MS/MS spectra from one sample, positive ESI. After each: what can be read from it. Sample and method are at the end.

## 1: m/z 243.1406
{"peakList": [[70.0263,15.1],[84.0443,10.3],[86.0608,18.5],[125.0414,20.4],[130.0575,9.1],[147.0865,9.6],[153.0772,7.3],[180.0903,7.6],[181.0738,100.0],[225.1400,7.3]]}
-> Unassigned. RT = 23 s

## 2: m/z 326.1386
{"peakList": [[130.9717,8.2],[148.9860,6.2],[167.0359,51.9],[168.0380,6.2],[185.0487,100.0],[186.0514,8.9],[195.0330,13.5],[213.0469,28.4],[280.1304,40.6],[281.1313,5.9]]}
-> Likely formula C19H19NO4 ([M+H]+, ion C19H20NO4+). RT = 279 s

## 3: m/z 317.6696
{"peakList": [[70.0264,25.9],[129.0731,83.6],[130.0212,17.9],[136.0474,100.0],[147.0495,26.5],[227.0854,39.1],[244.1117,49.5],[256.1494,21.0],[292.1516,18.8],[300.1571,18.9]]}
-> Unassigned. RT = 132 s

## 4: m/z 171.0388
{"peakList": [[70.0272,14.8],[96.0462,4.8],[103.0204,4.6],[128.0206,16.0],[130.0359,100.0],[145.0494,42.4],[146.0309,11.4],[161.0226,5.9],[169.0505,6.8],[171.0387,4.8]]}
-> No annotation. RT = 37 s

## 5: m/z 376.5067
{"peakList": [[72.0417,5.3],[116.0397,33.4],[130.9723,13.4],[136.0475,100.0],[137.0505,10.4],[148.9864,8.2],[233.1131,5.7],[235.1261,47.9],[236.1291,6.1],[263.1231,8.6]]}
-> Reads as inorganic or metal-containing ion. This scan alone may not settle the call. (p = 0.68). RT = 128 s

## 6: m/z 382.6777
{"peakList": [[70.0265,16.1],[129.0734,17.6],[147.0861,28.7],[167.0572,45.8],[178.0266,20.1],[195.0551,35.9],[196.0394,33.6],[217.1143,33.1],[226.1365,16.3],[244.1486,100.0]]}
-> Unassigned. RT = 143 s

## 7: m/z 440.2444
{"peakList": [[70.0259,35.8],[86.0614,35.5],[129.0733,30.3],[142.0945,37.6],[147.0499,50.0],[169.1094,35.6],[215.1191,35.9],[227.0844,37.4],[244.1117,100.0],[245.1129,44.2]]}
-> Unknown. RT = 169 s

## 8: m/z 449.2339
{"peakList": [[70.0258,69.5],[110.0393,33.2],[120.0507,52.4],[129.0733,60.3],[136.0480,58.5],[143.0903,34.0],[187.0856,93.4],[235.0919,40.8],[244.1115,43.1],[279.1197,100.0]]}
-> Unknown. RT = 151 s

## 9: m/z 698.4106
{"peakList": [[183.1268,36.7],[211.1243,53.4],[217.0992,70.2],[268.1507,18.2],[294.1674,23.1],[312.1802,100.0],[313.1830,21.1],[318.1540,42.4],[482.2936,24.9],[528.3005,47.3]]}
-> Formula candidates: C33H62N3NaO9P+, score 0.20. RT = 161 s

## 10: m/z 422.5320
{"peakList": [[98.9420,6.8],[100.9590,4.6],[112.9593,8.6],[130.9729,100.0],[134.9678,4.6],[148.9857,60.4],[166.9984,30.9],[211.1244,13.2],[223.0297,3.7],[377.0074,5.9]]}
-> Reads as inorganic or metal-containing ion. (p = 0.80). RT = 126 s

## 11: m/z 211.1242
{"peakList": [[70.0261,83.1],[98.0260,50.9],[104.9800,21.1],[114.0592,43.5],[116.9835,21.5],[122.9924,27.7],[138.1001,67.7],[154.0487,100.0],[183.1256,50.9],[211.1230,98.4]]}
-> No confident match or formula. RT = 134 s

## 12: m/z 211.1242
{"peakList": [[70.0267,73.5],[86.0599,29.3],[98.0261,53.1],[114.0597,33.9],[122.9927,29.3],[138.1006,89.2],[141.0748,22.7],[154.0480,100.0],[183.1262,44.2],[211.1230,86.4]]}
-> No confident match or formula. RT = 44 s

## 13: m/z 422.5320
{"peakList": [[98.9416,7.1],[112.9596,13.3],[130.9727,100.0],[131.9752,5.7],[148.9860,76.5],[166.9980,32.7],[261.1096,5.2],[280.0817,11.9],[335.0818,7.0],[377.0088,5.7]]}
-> Reads as inorganic or metal-containing ion. (p = 0.80). RT = 87 s

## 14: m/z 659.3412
{"peakList": [[120.0507,16.8],[141.0745,22.4],[169.0728,36.7,"C6H9N4O2+"],[199.0865,21.0,"C12H11N2O+"],[227.0840,48.3],[229.1004,16.2,"C18H13+"],[344.1713,100.0],[345.1743,21.8],[491.2455,13.7,"C19H35N6O9+ (loss of C13H12)"],[659.3405,29.2,"precursor"]]}
-> Ion formula probably C32H47N6O9+. This spectrum alone may not be enough to confirm it. (p = 0.76). RT = 183 s.
Candidates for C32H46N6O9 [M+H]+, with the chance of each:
  CC(N)C(=O)N1CCCC1C(=O)NC(Cc1ccccc1)C(=O)N1CCCC1C(=O)NC(CCC(=O)O)C(=O)NC(C(=O)O)C(C)C (in silico): 17%
  something else: 83%

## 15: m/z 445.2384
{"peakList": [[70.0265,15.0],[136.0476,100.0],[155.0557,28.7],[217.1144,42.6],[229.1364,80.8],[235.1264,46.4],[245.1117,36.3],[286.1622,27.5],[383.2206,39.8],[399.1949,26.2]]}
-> Probably not a sample metabolite as such: magnesium adduct ion, MgC17H38N2O8Na+. (p = 0.53). RT = 204 s

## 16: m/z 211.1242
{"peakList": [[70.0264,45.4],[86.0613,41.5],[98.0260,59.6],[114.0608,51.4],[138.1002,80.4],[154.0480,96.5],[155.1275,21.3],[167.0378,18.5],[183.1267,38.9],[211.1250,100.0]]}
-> No confident match or formula. RT = 220 s

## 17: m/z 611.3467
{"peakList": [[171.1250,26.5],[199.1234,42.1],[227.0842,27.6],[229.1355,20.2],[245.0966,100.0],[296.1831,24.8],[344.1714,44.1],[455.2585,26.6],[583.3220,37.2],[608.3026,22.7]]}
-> No confident match or formula. RT = 210 s

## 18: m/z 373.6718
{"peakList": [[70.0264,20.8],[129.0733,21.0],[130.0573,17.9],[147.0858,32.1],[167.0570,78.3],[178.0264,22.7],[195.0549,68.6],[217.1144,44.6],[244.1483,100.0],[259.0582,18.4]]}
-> No annotation. RT = 160 s

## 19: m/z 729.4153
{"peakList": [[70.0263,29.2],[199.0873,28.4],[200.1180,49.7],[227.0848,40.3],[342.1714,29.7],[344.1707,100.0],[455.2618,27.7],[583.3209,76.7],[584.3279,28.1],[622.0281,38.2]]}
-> No confident match or formula. RT = 224 s

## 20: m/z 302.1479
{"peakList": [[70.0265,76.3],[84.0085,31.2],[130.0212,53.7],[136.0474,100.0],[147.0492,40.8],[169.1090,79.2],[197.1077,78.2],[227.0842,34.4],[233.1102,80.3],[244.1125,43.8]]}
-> By mass alone: 84.0085 C3H2NO2+. RT = 147 s

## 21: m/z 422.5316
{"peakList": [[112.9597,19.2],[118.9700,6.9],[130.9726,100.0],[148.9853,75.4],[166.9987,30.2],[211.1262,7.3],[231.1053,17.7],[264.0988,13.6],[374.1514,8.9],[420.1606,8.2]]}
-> Reads as inorganic or metal-containing ion. (p = 0.80). RT = 233 s

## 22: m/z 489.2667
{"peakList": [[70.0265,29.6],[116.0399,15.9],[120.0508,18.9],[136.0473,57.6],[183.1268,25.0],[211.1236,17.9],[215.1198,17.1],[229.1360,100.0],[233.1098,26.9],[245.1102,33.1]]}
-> No confident match or formula. RT = 171 s

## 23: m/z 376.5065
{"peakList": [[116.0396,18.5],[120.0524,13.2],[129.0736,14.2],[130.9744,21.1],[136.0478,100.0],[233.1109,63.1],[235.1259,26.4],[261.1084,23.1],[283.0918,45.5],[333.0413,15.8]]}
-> Reads as inorganic or metal-containing ion. This scan alone may not settle the call. (p = 0.67). RT = 89 s

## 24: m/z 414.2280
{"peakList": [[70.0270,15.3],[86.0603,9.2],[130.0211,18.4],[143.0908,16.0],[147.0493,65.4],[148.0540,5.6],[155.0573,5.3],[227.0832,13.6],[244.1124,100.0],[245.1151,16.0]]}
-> Probably not a sample metabolite as such: magnesium adduct ion, MgC18H36N3O4S+. (p = 0.63). RT = 85 s

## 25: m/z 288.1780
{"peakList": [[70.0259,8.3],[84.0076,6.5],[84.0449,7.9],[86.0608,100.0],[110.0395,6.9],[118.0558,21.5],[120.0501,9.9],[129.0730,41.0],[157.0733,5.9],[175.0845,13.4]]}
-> Probably not a sample metabolite as such: magnesium adduct ion, MgC11H26N3O4+. (p = 0.55). RT = 144 s

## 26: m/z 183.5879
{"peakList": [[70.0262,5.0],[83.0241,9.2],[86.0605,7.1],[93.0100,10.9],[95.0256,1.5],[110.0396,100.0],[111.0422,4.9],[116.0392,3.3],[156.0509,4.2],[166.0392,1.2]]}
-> Unassigned. RT = 32 s

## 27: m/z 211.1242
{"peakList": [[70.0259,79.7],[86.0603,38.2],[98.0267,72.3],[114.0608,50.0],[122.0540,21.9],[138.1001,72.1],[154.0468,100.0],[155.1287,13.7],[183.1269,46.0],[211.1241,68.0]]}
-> Unassigned. RT = 253 s

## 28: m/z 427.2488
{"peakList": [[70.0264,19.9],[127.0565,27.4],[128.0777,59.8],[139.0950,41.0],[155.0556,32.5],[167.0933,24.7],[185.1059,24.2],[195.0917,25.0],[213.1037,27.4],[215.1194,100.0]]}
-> Unknown. RT = 166 s

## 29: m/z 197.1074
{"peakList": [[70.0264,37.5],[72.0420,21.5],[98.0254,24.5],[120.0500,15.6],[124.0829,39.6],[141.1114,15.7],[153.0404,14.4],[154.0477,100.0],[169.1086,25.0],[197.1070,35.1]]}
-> Unassigned. RT = 38 s

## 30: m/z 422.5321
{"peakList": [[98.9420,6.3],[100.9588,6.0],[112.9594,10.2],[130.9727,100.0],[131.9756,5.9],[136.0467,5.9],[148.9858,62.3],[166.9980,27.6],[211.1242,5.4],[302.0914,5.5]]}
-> Reads as inorganic or metal-containing ion. (p = 0.80). RT = 48 s

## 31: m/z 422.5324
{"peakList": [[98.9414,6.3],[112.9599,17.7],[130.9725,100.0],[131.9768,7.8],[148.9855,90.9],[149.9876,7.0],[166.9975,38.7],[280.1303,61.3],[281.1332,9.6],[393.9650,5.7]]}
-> Reads as inorganic or metal-containing ion. This scan alone may not settle the call. (p = 0.78). RT = 270 s

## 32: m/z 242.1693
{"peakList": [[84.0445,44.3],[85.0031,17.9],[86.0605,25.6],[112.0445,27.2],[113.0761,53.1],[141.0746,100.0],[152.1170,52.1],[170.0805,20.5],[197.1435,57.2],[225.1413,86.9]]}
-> Losses from the precursor: NH3 to 225.1413. RT = 41 s

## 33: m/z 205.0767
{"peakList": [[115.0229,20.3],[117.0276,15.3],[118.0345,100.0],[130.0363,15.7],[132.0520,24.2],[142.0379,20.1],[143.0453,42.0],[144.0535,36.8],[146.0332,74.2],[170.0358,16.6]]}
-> No confident match or formula. RT = 54 s

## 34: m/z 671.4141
{"peakList": [[217.1136,11.1],[229.1367,7.0],[245.1110,14.5,"C8H15N5O4+•"],[279.1559,8.7],[342.1701,5.6,"C20H24NO4+"],[360.1832,9.9],[376.2141,19.8,"C22H26N5O+"],[377.2193,5.6],[473.2714,100.0,"C20H37N6O7+ (loss of C15H18)"],[474.2736,34.7]]}
-> Ion formula probably C35H55N6O7+. This spectrum alone may not be enough to confirm it. (p = 0.59). RT = 207 s

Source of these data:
Organism listed for the study: Skin microbe isolates
MS platform: impact HD
Preparation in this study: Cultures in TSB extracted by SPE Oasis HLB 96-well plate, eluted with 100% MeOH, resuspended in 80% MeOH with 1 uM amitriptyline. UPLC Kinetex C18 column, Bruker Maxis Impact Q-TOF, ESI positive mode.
Run details: medium: TSB; setting: human skin isolate; material: culture extract of skin isolate; extract: SPE HLB, 100% MeOH elution
Title: Human Skin Microbiome Isolates
